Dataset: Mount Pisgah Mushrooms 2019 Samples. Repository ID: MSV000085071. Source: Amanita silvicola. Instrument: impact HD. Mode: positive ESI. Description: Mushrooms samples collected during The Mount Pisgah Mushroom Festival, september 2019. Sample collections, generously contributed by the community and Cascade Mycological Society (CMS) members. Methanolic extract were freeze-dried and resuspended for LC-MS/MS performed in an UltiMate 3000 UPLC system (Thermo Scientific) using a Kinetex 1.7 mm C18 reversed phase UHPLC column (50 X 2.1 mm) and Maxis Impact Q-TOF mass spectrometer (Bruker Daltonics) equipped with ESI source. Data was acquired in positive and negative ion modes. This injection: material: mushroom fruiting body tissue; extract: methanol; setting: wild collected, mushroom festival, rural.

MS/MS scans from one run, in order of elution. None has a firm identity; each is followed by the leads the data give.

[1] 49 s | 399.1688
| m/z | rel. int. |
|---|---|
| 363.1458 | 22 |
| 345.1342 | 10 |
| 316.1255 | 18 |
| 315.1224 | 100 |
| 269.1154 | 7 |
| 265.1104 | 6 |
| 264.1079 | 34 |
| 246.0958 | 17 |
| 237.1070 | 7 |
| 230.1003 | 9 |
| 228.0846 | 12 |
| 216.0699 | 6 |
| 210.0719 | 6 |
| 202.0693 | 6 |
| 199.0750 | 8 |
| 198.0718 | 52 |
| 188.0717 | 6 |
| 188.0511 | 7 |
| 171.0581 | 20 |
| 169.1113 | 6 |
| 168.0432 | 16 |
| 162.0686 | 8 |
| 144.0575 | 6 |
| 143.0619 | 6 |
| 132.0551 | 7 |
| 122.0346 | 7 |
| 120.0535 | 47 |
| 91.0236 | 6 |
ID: Mass differences fit 2 H2O to 363.1458. Fragments with one fitting formula: 132.0551 C7H6N3+, 122.0346 C5H4N3O+. No confident formula. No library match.

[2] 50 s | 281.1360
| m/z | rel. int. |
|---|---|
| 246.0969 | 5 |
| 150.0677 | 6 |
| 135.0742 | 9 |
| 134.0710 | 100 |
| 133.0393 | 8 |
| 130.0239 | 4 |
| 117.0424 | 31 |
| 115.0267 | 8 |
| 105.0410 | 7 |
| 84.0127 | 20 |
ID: Fragments with one fitting formula: 134.0710 C7H8N3+. Ranked ion formulas (unconfirmed): C11H17N6O3+ (67% of fragment height). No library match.

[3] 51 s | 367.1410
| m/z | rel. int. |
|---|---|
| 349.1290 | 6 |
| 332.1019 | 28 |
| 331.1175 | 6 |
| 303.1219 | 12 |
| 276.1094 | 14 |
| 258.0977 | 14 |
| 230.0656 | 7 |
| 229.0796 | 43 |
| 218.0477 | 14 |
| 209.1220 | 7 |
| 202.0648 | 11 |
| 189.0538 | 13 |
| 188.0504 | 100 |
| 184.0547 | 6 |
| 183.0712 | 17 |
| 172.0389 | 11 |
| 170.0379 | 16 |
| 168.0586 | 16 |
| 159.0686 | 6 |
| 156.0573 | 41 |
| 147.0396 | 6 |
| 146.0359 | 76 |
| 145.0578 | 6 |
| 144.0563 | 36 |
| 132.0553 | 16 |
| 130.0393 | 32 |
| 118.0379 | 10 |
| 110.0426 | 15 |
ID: Mass differences fit H2O + NH3 to 332.1019. Fragments with one fitting formula: 132.0553 C7H6N3+, 130.0393 C7H4N3+. No confident formula. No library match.

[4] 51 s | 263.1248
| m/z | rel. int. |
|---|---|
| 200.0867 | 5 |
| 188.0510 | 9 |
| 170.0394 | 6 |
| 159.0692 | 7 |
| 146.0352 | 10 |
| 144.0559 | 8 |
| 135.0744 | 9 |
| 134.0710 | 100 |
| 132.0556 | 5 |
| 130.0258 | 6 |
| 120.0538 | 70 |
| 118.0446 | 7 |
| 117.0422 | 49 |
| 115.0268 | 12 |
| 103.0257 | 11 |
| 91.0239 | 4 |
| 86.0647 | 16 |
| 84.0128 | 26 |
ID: Fragments with one fitting formula: 134.0710 C7H8N3+, 132.0556 C7H6N3+. No confident formula. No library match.

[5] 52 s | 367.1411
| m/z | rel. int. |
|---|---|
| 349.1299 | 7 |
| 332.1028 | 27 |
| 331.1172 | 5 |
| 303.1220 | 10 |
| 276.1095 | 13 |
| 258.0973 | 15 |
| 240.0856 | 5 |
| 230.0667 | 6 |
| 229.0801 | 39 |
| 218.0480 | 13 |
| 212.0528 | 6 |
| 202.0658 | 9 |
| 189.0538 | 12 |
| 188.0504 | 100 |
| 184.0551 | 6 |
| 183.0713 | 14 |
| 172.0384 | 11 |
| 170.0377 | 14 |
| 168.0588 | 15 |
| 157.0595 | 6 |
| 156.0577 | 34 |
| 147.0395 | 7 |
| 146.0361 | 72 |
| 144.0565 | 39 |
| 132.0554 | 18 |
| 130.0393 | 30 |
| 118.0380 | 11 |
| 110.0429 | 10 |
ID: Mass differences fit H2O + NH3 to 332.1028. Fragments with one fitting formula: 132.0554 C7H6N3+, 130.0393 C7H4N3+. No confident formula. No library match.

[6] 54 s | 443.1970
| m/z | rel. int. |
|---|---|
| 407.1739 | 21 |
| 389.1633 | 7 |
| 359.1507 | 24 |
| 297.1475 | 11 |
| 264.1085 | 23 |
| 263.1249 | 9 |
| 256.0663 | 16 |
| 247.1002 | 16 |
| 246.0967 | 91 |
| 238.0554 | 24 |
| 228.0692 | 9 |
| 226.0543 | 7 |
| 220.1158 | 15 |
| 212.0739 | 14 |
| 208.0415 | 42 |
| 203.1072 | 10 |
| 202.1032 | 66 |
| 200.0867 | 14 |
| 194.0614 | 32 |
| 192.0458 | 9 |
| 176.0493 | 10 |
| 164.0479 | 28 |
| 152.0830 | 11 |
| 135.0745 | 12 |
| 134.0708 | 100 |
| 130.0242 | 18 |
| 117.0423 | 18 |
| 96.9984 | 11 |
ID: Mass differences fit 2 H2O to 407.1739. Fragments with one fitting formula: 134.0708 C7H8N3+. No confident formula. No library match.

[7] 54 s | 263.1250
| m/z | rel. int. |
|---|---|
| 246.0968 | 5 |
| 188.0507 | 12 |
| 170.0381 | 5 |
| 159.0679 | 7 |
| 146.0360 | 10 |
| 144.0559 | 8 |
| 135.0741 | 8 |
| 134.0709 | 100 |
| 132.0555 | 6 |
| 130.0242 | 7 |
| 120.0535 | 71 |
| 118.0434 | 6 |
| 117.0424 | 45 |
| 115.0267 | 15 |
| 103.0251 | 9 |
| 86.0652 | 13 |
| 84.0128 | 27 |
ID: Fragments with one fitting formula: 134.0709 C7H8N3+, 132.0555 C7H6N3+. No confident formula. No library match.

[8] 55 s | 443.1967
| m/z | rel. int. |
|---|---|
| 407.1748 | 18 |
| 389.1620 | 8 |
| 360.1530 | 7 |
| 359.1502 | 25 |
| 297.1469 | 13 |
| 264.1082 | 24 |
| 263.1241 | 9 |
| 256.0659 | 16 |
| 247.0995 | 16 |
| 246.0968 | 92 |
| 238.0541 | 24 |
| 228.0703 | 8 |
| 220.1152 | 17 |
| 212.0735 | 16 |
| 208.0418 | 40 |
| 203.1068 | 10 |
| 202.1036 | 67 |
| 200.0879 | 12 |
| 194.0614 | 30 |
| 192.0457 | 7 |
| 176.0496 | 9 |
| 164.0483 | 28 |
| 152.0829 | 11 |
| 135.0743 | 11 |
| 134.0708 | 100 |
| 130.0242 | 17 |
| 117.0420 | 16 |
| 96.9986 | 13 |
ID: Mass differences fit 2 H2O to 407.1748. Fragments with one fitting formula: 134.0708 C7H8N3+. No confident formula. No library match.

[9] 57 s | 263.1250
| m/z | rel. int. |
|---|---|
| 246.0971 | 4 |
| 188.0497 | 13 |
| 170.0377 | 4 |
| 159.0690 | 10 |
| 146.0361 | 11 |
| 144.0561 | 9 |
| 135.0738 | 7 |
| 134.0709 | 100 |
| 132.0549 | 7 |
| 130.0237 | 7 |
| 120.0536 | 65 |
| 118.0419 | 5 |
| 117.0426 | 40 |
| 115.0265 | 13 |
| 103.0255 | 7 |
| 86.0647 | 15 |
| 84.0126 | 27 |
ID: Fragments with one fitting formula: 134.0709 C7H8N3+, 132.0549 C7H6N3+. No confident formula. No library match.

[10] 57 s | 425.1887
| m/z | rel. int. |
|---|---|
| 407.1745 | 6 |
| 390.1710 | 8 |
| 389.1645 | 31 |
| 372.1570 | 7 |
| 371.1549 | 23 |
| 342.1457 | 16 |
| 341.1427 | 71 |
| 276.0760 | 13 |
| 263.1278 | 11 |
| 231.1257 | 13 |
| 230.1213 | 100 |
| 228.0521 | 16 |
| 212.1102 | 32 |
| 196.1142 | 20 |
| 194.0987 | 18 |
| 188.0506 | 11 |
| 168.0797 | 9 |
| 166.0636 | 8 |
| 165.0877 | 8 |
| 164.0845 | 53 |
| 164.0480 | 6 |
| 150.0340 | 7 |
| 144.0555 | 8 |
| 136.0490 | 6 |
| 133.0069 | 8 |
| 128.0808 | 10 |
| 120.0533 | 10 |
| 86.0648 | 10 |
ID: Mass differences fit 3 H2O to 371.1549. Fragments with one fitting formula: 144.0555 C8H6N3+. No confident formula. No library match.

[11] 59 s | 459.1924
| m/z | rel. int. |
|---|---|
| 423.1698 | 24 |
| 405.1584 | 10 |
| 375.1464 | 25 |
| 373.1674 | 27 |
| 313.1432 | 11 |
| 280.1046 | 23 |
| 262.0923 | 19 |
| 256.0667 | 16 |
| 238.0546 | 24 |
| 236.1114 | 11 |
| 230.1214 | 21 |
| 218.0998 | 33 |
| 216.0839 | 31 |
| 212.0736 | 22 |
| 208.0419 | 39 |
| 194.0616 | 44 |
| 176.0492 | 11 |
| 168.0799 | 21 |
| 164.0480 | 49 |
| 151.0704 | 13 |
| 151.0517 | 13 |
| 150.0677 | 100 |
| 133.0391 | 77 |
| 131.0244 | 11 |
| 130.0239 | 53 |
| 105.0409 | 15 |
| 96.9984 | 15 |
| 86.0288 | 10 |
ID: Mass differences fit 2 H2O to 423.1698, 3 H2O to 405.1584. Ranked ion formulas (unconfirmed): C19H31N4O7S+ (96% of fragment height). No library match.

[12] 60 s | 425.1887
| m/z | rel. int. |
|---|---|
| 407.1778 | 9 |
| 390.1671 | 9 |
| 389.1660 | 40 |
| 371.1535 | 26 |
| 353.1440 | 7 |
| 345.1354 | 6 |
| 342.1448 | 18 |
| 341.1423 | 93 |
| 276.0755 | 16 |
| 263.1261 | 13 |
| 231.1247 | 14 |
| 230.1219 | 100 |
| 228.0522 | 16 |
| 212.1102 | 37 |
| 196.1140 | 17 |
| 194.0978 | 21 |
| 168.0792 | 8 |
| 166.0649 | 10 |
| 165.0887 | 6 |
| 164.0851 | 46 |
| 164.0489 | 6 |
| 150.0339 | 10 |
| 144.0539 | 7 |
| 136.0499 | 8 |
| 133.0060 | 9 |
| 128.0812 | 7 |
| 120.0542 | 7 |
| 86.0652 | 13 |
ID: Mass differences fit 2 H2O to 389.1660. Fragments with one fitting formula: 128.0812 C5H10N3O+. No confident formula. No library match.

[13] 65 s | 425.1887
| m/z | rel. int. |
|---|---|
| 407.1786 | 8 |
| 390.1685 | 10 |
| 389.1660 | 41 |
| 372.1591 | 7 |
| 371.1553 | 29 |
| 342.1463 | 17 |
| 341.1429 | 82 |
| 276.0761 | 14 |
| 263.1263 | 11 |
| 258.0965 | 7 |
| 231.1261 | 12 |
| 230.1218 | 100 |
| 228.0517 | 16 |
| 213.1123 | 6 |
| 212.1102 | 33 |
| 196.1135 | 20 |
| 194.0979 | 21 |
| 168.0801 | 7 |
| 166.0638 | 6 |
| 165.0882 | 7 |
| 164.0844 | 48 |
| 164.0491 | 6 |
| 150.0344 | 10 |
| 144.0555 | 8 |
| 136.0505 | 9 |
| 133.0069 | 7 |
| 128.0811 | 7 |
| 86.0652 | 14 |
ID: Mass differences fit 2 H2O to 389.1660, 3 H2O to 371.1553. Fragments with one fitting formula: 144.0555 C8H6N3+, 128.0811 C5H10N3O+. No confident formula. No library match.

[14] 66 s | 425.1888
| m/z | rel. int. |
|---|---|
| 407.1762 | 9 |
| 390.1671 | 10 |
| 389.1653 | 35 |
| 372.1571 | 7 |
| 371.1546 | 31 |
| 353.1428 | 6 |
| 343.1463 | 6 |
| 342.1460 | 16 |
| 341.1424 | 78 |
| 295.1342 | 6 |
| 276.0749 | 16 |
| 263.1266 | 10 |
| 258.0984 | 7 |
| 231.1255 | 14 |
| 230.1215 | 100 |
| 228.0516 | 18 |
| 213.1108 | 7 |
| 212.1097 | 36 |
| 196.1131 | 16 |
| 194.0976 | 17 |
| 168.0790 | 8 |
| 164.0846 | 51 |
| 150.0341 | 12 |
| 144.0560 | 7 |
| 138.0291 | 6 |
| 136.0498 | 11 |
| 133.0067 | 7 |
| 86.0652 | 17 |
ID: Mass differences fit 2 H2O to 389.1653, 3 H2O to 371.1546. Fragments with one fitting formula: 138.0291 C5H4N3O2+. No confident formula. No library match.

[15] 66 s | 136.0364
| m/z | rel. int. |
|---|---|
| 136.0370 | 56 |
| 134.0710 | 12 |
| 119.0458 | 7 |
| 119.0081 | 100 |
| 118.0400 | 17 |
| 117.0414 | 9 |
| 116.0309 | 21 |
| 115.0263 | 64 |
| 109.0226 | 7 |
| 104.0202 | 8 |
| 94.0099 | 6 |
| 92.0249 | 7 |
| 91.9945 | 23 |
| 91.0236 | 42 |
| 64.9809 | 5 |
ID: No confident formula. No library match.

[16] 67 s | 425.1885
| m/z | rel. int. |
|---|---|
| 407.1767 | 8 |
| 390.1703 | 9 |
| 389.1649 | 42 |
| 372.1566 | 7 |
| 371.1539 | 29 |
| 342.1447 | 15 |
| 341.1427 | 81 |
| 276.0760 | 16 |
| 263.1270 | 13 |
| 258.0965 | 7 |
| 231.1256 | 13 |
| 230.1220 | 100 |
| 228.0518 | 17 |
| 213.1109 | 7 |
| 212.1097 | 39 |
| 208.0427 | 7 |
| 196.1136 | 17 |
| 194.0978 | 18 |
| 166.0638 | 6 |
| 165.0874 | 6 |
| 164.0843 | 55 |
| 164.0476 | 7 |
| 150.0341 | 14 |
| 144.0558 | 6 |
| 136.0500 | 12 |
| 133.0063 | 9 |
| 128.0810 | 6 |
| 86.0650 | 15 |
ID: Mass differences fit 2 H2O to 389.1649. Fragments with one fitting formula: 128.0810 C5H10N3O+. No confident formula. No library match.

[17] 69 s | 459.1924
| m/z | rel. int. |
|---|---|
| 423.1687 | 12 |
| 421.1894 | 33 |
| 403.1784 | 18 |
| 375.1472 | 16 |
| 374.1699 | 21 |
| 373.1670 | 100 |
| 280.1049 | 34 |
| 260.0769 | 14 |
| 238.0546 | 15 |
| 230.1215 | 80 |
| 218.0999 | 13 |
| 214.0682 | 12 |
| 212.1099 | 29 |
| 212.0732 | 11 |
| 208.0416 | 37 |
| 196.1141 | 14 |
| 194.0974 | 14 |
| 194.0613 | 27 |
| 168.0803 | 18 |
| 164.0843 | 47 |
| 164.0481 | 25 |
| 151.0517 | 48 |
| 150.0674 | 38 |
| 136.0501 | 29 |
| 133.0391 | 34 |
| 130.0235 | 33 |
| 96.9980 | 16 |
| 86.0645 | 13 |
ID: Mass differences fit 2 H2O to 423.1687. No confident formula. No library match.

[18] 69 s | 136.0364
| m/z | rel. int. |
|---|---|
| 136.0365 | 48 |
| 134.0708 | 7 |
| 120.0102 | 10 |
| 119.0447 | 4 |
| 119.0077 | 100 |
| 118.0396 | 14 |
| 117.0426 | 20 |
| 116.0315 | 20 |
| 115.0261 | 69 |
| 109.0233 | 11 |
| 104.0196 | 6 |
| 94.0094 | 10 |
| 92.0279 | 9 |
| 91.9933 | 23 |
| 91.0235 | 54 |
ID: No confident formula. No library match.

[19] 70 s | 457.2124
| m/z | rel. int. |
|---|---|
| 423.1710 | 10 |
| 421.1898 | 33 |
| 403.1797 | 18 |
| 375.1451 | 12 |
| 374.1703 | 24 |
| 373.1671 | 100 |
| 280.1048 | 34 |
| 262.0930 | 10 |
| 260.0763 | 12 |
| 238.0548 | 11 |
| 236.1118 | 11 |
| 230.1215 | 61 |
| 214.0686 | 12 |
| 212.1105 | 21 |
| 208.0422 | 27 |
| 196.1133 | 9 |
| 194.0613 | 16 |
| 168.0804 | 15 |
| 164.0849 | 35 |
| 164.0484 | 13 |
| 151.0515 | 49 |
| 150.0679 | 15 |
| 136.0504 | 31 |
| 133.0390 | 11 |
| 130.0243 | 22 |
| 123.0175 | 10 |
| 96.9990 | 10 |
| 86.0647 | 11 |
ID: Mass differences fit 2 H2O to 421.1898, 3 H2O to 403.1797. No confident formula. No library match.
